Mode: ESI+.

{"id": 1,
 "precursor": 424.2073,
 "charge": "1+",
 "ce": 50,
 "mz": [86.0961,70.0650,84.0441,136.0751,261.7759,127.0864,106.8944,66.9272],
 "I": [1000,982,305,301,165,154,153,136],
 "ann": ["C5H12N+","C4H8N+","C4H6NO+","C8H10NO+","","C6H11N2O+","",""]}
ID: [M+H]+ of C20H29N3O7; a weak lead is Leu-Tyr-Glu, CC(C)CC(N)C(=O)NC(Cc1ccc(O)cc1)C(=O)NC(CCC(=O)O)C(=O)O or something close to it. Confidence 0.50. Eluted at 8.9 min.

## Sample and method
Mass spectrometer: Thermo Orbitrap Exploris 240
Sample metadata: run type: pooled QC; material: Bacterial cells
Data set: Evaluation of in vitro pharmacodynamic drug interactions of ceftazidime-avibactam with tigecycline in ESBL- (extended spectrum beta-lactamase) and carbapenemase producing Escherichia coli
